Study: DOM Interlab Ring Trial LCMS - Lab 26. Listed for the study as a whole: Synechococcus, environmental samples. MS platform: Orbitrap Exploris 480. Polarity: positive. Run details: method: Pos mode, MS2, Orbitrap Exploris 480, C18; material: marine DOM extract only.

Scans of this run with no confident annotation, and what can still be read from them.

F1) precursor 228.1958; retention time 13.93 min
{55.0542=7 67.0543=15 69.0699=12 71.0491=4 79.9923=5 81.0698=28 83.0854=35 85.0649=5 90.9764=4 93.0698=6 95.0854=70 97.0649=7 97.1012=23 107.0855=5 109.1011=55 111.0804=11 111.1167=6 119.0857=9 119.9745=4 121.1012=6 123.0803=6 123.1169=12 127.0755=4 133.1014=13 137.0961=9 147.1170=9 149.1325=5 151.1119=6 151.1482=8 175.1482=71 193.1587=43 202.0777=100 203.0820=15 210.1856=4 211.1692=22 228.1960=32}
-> Ion formula C13H26NO2+; adduct and structure open. Confidence 1.00.
Assigned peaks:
m/z 55.0542 C4H7+
m/z 67.0543 C5H7+
m/z 69.0699 C5H9+
m/z 81.0698 C6H9+
m/z 83.0854 C6H11+
m/z 85.0649 C5H9O+
m/z 93.0698 C7H9+
m/z 95.0854 C7H11+
m/z 97.0649 C6H9O+
m/z 97.1012 C7H13+
m/z 107.0855 C8H11+
m/z 109.1011 C8H13+
m/z 111.0804 C7H11O+
m/z 111.1167 C8H15+
m/z 119.0857 C9H11+
m/z 121.1012 C9H13+
m/z 123.0803 C8H11O+
m/z 123.1169 C9H15+
m/z 133.1014 C10H13+ (C3H13NO2 lost)
m/z 147.1170 C11H15+ (C2H11NO2 lost)
m/z 149.1325 C11H17+ (C2H9NO2 lost)
m/z 151.1119 C10H15O+ (C3H11NO lost)
m/z 151.1482 C11H19+ (C2H7NO2 lost)
m/z 175.1482 C13H19+ (2 H2O + NH3 lost)
m/z 193.1587 C13H21O+ (H2O + NH3 lost)
m/z 211.1692 C13H23O2+ (NH3 lost)
m/z 228.1960 precursor

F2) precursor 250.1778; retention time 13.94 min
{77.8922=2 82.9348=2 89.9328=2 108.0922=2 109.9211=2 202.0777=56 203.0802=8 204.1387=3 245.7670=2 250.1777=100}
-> Ion formula C13H25NNaO2+; adduct and structure open. This ion alone may not settle the call.

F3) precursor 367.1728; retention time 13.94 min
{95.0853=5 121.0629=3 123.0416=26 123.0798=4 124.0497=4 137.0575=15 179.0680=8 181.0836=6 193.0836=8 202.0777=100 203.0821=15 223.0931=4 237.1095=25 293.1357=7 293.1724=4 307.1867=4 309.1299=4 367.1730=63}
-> Best ion formula, uncertain: C17H28NaO7+. A better scan would help confirm this.

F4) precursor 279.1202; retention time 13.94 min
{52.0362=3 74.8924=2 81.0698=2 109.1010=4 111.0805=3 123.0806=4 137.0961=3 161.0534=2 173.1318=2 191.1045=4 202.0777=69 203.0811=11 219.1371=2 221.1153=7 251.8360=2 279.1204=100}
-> Ion formula C13H20NaO5+; adduct and structure open. This ion alone may not settle the call.

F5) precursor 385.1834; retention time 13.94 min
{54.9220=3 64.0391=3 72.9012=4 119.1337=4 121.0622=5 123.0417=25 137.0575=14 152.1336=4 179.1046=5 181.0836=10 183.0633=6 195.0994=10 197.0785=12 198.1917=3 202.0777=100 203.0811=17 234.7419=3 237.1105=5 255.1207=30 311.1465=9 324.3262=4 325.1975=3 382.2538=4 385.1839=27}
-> Best ion formula, uncertain: C17H30NaO8+.

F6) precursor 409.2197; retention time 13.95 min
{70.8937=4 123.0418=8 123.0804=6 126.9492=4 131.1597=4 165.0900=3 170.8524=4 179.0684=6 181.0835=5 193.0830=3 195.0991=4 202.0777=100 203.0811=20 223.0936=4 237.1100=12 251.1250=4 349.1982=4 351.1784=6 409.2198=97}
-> Best ion formula, uncertain: C20H34NaO7+. A better scan would help confirm this.

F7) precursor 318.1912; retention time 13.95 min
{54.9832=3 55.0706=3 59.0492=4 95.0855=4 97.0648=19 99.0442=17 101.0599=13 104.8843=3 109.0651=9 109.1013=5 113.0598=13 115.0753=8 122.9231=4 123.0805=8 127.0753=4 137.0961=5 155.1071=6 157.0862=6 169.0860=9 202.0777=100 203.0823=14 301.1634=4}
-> Best ion formula, uncertain: C15H28NO6+. The call may need more than this one scan. Much of the strong signal is not assigned to this ion.

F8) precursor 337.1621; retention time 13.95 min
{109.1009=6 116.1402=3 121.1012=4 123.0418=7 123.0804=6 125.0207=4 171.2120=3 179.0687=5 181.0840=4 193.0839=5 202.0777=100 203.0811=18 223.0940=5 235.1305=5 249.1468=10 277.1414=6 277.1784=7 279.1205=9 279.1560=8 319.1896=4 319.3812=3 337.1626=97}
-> Best ion formula, uncertain: C16H26NaO6+.

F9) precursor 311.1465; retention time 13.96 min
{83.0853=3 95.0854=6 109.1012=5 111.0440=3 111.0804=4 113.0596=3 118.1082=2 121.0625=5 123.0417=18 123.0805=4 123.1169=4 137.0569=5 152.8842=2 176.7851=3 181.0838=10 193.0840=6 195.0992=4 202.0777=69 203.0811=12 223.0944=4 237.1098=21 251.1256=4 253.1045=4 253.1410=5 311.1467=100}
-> Best ion formula, uncertain: C14H24NaO6+.

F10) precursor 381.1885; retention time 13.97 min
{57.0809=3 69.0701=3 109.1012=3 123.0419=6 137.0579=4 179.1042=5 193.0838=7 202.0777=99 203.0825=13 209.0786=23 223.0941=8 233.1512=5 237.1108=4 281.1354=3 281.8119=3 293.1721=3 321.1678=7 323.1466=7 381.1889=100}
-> Likely formula C18H30O7 ([M+Na]+, ion C18H30NaO7+).

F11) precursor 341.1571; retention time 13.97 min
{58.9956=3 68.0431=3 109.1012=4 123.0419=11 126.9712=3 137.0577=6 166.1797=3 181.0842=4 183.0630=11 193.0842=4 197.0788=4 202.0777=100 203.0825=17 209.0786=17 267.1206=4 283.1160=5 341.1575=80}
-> Best ion formula, uncertain: C15H26NaO7+. A better scan would help confirm this.

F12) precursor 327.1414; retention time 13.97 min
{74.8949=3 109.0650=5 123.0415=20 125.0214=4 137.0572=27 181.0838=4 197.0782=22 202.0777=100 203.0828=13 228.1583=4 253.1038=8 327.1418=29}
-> Best ion formula, uncertain: C14H24NaO7+.

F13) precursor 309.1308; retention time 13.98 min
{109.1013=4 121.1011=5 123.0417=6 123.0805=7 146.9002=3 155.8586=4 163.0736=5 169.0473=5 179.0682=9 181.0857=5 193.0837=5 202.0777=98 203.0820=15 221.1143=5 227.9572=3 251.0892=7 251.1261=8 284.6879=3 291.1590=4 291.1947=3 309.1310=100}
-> Best ion formula, uncertain: C14H22NaO6+.

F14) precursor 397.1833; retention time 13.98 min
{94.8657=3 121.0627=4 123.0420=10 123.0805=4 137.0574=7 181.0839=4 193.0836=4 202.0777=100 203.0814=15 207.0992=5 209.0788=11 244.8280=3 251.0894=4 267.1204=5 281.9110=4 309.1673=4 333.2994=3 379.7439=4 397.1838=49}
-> Best ion formula, uncertain: C18H30NaO8+. Confidence 0.75.
Assigned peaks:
m/z 123.0420 C5H8NaO2+
m/z 137.0574 C6H10NaO2+
m/z 181.0839 C8H14NaO3+
m/z 207.0992 C10H16NaO3+
m/z 209.0788 C9H14NaO4+
m/z 251.0894 C11H16NaO5+
m/z 267.1204 C12H20NaO5+
m/z 397.1838 precursor

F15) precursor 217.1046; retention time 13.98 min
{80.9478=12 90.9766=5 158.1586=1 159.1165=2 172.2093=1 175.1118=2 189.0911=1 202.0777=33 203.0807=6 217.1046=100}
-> Likely inorganic or metal-containing ion. A better scan would help confirm this. Confidence 0.78.
